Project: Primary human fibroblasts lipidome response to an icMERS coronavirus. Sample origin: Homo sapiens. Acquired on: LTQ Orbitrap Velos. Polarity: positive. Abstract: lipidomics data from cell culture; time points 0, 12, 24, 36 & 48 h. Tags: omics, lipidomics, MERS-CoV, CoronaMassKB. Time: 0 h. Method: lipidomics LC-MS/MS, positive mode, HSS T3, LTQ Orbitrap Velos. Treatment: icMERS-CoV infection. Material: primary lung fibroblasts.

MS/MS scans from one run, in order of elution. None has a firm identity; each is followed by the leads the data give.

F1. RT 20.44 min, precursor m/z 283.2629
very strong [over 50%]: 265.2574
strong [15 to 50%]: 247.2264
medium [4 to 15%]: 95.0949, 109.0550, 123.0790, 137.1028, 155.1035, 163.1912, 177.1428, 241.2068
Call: Best ion formula, uncertain: C18H35O2+. Much of the strong signal is not assigned to this ion.

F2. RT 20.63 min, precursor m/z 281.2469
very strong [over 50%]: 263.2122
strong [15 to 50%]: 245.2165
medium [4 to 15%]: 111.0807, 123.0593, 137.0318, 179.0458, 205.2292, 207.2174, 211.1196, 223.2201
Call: The ion is C18H33O2+. This scan alone may not settle the call. Much of the strong signal is not assigned to this ion.

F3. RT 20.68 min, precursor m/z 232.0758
very strong [over 50%]: 232.0757 [C16H10NO+ (precursor)]
medium [4 to 15%]: 105.0334 [C7H5O+], 204.0809 [C15H10N+]
weak [up to 4%]: 177.0700 [C14H9+], 203.0730
Call: [M+H-H2O]+ of C16H11NO2; a weak lead is 2-Cyano-3,3-diphenylacrylic acid, N#CC(C(=O)O)=C(c1ccccc1)c1ccccc1 or something close to it. Class: Benzene and substituted derivatives.
Chance of each structure for C16H11NO2 [M+H-H2O]+: 0.40 2-Cyano-3,3-diphenylacrylic acid, N#CC(C(=O)O)=C(c1ccccc1)c1ccccc1; 0.60 not listed

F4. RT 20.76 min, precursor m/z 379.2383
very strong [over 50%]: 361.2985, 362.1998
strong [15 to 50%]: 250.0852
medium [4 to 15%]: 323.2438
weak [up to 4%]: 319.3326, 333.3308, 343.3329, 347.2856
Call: Best ion formula, uncertain: C24H31N2O2+.

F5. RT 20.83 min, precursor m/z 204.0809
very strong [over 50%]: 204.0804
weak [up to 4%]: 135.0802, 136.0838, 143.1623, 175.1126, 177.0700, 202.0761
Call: Best ion formula, uncertain: C15H10N+. This scan alone may not settle the call.

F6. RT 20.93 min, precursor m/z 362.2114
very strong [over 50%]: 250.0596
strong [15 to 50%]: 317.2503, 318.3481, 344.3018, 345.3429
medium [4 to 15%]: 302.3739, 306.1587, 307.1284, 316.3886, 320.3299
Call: The ion is C24H28NO2+. This scan alone may not settle the call. Much of the strong signal is not assigned to this ion.

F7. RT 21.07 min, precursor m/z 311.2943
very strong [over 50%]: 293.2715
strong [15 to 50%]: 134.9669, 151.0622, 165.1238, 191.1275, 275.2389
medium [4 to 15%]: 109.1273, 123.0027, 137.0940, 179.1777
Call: The ion is C20H39O2+. This scan alone may not settle the call. Much of the strong signal is not assigned to this ion.

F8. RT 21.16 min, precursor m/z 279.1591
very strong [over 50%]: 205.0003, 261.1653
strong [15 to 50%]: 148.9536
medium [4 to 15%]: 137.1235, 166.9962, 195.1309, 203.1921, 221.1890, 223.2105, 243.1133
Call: The ion is C16H23O4+. This scan alone may not settle the call. Much of the strong signal is not assigned to this ion.

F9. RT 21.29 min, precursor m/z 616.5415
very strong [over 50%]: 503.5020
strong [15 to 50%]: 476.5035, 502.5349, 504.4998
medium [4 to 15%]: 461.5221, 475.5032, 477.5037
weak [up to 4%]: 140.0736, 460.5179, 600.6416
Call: Best ion formula, uncertain: C36H72NO6+. What was isolated is the M+2 isotope of that ion.

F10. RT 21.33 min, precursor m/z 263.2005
very strong [over 50%]: 263.2003 [C17H27O2+ (precursor)]
strong [15 to 50%]: 132.1383, 135.0804 [C9H11O+], 161.0961 [C11H13O+]
medium [4 to 15%]: 97.1009 [C7H13+], 123.1168 [C9H15+], 133.0648 [C9H9O+], 147.0804 [C10H11O+], 151.0753 [C9H11O2+], 165.0912 [C10H13O2+]
Call: Ion C17H27O2+, likely [M+H]+ of C17H26O2; structure open.

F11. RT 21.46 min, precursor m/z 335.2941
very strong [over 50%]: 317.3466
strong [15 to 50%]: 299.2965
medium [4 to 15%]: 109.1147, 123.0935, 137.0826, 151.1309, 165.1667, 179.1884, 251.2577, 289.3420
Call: The ion is C22H39O2+. This scan alone may not settle the call. Much of the strong signal is not assigned to this ion.

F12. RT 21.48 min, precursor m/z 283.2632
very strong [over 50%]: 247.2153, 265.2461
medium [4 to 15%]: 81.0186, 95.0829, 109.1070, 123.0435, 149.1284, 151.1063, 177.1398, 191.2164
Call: Best ion formula, uncertain: C18H35O2+. Much of the strong signal is not assigned to this ion.

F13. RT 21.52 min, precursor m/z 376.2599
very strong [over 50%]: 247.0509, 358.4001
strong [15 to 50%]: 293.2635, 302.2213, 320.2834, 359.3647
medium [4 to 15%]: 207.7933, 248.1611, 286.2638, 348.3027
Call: Best ion formula, uncertain: C21H34N3O3+. This scan alone may not settle the call.

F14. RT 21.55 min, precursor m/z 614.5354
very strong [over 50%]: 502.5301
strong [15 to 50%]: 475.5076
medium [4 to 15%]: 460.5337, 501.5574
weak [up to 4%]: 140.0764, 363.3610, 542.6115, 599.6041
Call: Likely inorganic or metal-containing ion.

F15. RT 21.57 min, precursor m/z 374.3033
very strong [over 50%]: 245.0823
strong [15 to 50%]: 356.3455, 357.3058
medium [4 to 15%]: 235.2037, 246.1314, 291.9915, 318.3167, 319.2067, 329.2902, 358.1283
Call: The ion is C22H41NNaO2+. This ion alone may not settle the call.

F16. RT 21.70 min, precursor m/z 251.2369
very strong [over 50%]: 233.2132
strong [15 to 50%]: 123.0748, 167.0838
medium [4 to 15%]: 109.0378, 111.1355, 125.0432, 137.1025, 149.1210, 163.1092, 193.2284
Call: The ion is C17H31O+. This scan alone may not settle the call. Much of the strong signal is not assigned to this ion.

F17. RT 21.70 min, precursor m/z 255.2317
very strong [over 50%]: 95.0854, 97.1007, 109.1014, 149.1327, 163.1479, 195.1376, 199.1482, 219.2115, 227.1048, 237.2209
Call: The ion is C16H31O2+.

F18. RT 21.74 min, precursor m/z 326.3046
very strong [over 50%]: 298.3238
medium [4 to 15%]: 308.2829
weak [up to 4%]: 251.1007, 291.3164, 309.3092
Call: The ion is C20H40NO2+. This scan alone may not settle the call. Much of the strong signal is not assigned to this ion.

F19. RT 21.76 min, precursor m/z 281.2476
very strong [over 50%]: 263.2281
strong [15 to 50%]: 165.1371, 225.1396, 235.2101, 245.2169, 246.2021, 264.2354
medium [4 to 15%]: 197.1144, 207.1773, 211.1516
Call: The ion is C18H33O2+. This scan alone may not settle the call. Much of the strong signal is not assigned to this ion.

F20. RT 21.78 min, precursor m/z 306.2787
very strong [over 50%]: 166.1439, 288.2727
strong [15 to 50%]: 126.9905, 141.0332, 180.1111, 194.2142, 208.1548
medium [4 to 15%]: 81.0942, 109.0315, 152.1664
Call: Best ion formula, uncertain: C20H36NO+. Much of the strong signal is not assigned to this ion.

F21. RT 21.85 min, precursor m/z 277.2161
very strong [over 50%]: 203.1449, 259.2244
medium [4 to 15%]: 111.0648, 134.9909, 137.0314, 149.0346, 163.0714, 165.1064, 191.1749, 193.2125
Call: The ion is C18H29O2+. This scan alone may not settle the call.

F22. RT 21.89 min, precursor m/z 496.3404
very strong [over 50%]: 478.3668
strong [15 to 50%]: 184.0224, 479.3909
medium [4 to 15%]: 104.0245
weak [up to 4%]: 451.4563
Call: The ion is C24H51NO7P+. This scan alone may not settle the call. Much of the strong signal is not assigned to this ion.

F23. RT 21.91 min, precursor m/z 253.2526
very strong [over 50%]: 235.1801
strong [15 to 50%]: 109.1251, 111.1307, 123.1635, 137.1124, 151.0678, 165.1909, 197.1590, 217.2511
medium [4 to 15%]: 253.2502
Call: The ion is C17H33O+. This scan alone may not settle the call. Much of the strong signal is not assigned to this ion.

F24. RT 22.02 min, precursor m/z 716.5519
very strong [over 50%]: 133.0858 [C6H13O3+]
strong [15 to 50%]: 177.1120 [C8H17O4+]
medium [4 to 15%]: 97.1011 [C7H13+], 111.1168 [C8H15+], 117.0908 [C6H13O2+], 184.0732 [C9H12O4+•], 221.1382 [C10H21O5+], 285.2786 [C18H37O2+]
weak [up to 4%]: 175.0948, 241.2517
Call: [M+NH4]+ of C36H74O12; a weak lead is CCCCCCCCCCCCCCOCCOCCOCCOCCOCCOCCOCCOCCOCCOCCOCCO or something close to it. Class: Organooxygen compounds.
Chance of each structure for C36H74O12 [M+NH4]+: 0.51 CCCCCCCCCCCCCCOCCOCCOCCOCCOCCOCCOCCOCCOCCOCCOCCO; 0.49 not listed

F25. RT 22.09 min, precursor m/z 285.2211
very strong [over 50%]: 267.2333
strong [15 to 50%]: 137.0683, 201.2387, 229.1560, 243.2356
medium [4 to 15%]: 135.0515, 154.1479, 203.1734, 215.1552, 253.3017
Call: The ion is C20H29O+. This scan alone may not settle the call. Much of the strong signal is not assigned to this ion.

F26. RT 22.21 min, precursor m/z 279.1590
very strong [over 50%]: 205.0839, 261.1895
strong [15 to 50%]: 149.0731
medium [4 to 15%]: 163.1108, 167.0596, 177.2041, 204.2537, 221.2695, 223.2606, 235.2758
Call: Best ion formula, uncertain: C16H23O4+.

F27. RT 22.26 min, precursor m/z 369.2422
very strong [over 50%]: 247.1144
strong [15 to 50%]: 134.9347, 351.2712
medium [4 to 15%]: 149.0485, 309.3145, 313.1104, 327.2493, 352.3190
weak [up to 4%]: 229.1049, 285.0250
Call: The ion is C24H33O3+. This scan alone may not settle the call. Much of the strong signal is not assigned to this ion.

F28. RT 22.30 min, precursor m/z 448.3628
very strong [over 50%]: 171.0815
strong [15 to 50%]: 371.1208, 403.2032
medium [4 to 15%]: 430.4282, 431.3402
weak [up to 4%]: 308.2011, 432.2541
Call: The ion is C24H50NO6+. This scan alone may not settle the call.

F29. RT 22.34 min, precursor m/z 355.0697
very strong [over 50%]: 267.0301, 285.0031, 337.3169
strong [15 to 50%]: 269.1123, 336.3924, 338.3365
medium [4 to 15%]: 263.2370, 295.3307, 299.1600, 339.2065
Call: Likely siloxane background ion. This scan alone may not settle the call.

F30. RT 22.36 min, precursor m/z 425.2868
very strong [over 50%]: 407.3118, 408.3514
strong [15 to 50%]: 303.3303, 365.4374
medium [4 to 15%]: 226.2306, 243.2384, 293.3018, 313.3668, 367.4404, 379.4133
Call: Best ion formula, uncertain: C22H42NaO6+. This ion alone may not settle the call.

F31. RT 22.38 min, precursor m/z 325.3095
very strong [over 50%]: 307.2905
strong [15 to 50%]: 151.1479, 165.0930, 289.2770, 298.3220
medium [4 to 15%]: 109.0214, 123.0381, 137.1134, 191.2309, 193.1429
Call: The ion is C21H41O2+. This scan alone may not settle the call. Much of the strong signal is not assigned to this ion.

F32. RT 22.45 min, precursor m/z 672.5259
very strong [over 50%]: 133.0858 [C6H13O3+]
strong [15 to 50%]: 177.1120 [C8H17O4+], 184.0732 [C9H12O4+•]
medium [4 to 15%]: 97.1010 [C7H13+], 117.0909 [C6H13O2+], 131.0702 [C6H11O3+], 221.1386 [C10H21O5+], 241.2523 [C16H33O+], 285.2788 [C18H37O2+], 489.3551
Call: [M+NH4]+ of C34H70O11; a weak lead is CCCCCCCCCCCCCCOCCOCCOCCOCCOCCOCCOCCOCCOCCOCCO or something close to it. Class: Organooxygen compounds.
Chance of each structure for C34H70O11 [M+NH4]+: 0.33 CCCCCCCCCCCCCCOCCOCCOCCOCCOCCOCCOCCOCCOCCOCCO; 0.67 not listed

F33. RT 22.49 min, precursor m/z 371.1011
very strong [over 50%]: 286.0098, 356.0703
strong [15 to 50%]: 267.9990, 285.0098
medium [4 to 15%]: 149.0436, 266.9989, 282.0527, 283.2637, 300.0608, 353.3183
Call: Likely siloxane background ion. This scan alone may not settle the call.

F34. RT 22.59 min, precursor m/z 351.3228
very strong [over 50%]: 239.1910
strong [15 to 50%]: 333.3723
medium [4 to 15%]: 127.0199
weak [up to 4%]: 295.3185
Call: Best ion formula, uncertain: C19H39N6+. This scan alone may not settle the call. Much of the strong signal is not assigned to this ion.
